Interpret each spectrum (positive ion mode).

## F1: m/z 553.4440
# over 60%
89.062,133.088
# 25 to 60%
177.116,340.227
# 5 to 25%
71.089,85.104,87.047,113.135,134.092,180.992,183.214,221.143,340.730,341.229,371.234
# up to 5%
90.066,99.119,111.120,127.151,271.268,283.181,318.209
Best ion formula, uncertain: C28H61N2O8+. Another ion of the same compound would help confirm this. Much of the strong signal is not assigned to this ion. Retention time: 7.5 min.

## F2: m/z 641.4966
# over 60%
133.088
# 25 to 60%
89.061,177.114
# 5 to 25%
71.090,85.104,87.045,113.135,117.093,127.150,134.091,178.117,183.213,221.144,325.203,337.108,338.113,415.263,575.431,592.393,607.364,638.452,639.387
Low-mass fragments fit 127.150 C9H19+, 89.061 C4H9O2+, 87.045 C4H7O2+. Often a marker: 89.061 (polyethylene glycol unit); isomers are possible. Retention time: 7.6 min.

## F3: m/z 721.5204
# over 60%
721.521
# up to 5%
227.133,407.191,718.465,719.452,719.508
Best ion formula, uncertain: C40H74NaO9+. Another ion of the same compound would help confirm this. Retention time: 7.8 min.

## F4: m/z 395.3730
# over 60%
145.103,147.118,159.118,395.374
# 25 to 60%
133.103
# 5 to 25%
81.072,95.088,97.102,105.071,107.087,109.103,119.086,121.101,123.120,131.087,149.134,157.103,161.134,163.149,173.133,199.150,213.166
Low-mass fragments fit 163.149 C12H19+, 149.134 C11H17+, 109.103 C8H13+, 107.087 C8H11+, 97.102 C7H13+. Retention time: 7.8 min.

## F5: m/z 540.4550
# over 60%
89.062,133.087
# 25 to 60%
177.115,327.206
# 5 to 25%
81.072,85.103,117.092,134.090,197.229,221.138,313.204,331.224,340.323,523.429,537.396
Precursor loses NH3 to 523.429. Low-mass fragments fit 81.072 C6H9+. Retention time: 7.9 min.

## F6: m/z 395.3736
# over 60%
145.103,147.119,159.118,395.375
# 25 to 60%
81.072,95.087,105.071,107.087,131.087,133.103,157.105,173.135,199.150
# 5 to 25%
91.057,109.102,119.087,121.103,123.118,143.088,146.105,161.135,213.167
Low-mass fragments fit 123.118 C9H15+, 121.103 C9H13+, 109.102 C8H13+, 107.087 C8H11+, 95.087 C7H11+. Retention time: 7.9 min.

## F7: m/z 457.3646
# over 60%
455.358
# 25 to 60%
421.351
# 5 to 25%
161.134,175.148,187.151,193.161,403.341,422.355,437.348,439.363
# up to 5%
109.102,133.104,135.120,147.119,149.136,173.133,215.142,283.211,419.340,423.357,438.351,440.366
Formula candidates: C30H49O3+ (score 0.24, explains 63%). Retention time: 8.1 min.

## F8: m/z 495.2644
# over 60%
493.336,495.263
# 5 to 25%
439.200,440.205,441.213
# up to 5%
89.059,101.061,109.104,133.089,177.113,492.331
Composition C30H40O4P+; not identified further. This scan alone may not settle the call. Retention time: 8.1 min.

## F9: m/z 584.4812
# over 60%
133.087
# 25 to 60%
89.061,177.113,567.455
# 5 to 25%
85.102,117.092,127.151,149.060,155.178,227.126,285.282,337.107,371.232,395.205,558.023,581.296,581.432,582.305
Precursor loses NH3 to 567.455. Low-mass fragments fit 155.178 C11H23+, 89.061 C4H9O2+, 85.102 C6H13+. Often a marker: 89.061 (polyethylene glycol unit); isomers are possible. Retention time: 8.1 min.

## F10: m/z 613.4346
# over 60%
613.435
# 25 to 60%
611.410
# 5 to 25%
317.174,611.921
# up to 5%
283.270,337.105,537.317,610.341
Composition C32H62NaO9+; not identified further. Another ion of the same compound would help confirm this. Retention time: 8.6 min.

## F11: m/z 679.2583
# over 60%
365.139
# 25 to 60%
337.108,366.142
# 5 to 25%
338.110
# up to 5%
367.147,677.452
Formula candidates: C33H43O15+ (score 0.40, explains 94%). Retention time: 8.6 min.

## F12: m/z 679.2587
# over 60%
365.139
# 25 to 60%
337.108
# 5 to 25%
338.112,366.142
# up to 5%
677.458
Formula candidates: C33H43O15+ (score 0.40, explains 94%). Retention time: 8.7 min.

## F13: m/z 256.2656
# over 60%
256.265 [C16H34NO+ (precursor)]
# 25 to 60%
84.083 [C5H10N+]
# 5 to 25%
70.068,83.087 [C6H11+],98.096 [C6H12N+],112.113 [C7H14N+],238.258
# up to 5%
85.104,97.103,239.256
C16H34NO+; most likely C16H33NO as [M+H]+. No structure assigned. This scan alone may not settle the call. (p = 0.78). Retention time: 8.7 min.

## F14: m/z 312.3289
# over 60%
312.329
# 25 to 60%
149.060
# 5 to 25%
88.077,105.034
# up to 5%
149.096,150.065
Composition C20H42NO+; not identified further. This scan alone may not settle the call. Retention time: 8.9 min.

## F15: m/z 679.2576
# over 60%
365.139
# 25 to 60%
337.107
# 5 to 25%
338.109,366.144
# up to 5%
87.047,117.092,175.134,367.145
Formula candidates: C33H43O15+ (score 0.48, explains 90%); C40H39O10+ (score 0.08, explains 90%). Retention time: 9.0 min.

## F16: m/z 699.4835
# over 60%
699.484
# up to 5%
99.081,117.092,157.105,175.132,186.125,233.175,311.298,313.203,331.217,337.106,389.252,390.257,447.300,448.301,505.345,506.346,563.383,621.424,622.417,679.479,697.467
Precursor loses HF to 679.479. Retention time: 9.0 min.

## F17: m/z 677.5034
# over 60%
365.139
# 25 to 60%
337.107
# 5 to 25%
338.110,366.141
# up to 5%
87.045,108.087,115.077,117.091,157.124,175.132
Best ion formula, uncertain: C37H70N2NaO7+. This scan alone may not settle the call. Retention time: 9.1 min.

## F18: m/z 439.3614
# over 60%
439.361 [C30H47O2+ (precursor)]
# 5 to 25%
133.103,137.134 [C10H17+],149.098,163.148 [C12H19+],177.124,233.154 [C15H21O2+],287.235 [C20H31O+]
# up to 5%
121.103 [C9H13+],161.096 [C11H13O+],175.149 [C13H19+],421.348 [C30H45O+]
C30H47O2+; most likely C30H46O2 as [M+H]+. No structure assigned. Class: Prenol lipids. This scan alone may not settle the call. (p = 0.87). Retention time: 9.1 min.

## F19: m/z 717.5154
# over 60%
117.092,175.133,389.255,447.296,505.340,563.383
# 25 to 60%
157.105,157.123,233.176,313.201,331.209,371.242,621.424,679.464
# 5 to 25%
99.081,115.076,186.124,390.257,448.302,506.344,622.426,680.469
Formula candidates: C39H73O11+ (score 0.14, explains 91%). Retention time: 9.2 min.

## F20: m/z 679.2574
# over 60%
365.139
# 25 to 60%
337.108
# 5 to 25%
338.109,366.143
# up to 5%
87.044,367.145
Formula candidates: C33H43O15+ (score 0.25, explains 96%); C40H39O10+ (score 0.10, explains 96%). Retention time: 9.2 min.

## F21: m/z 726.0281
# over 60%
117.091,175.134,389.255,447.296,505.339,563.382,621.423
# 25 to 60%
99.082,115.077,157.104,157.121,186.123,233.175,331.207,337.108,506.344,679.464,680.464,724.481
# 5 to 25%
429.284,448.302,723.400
Low-mass fragments fit 99.082 C6H11O+. Retention time: 9.2 min.

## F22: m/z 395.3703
# over 60%
145.102 [C11H13+],159.118 [C12H15+],395.371 [C29H47+ (precursor)]
# 25 to 60%
81.072,95.087 [C7H11+],109.103 [C8H13+],131.087 [C10H11+],133.102 [C10H13+],147.117 [C11H15+]
# 5 to 25%
105.070 [C8H9+],107.086 [C8H11+],117.070 [C9H9+],119.086 [C9H11+],135.118 [C10H15+],143.086 [C11H11+],146.106,149.132 [C11H17+],157.102 [C12H13+],161.132 [C12H17+],173.133 [C13H17+],199.148 [C15H19+],213.166 [C16H21+]
Best ion formula, uncertain: C29H47+. Class: Steroids and steroid derivatives. (p = 0.88). Retention time: 9.3 min.
Chance of each structure: Ikshusterol, CCC(CCC(C)C1CCC2C3C(O)C=C4CC(O)CCC4(C)C3CCC12C)C(C)C as [M+H-2H2O]+ 19%; Stigmast-4-ene-3,6-diol, CCC(CCC(C)C1CCC2C3CC(O)C4=CC(O)CCC4(C)C3CCC12C)C(C)C as [M+H-2H2O]+ 4%; CCC(CCC(C)C1CCC2C3C=CC4=CC=CCC4(C)C3CCC12C)C(C)C as [M+H]+ 4%; other 73%

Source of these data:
Species: Homo sapiens
Acquired on: maXis
Preparation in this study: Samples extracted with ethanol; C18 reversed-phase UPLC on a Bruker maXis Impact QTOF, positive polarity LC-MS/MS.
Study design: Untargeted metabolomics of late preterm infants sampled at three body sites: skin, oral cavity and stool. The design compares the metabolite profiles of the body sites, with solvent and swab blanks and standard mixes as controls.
Clinical group: healthy late preterm infant
Material: oral cavity swab
Method: C18 RP-UPLC maXis Impact positive mode
Keywords: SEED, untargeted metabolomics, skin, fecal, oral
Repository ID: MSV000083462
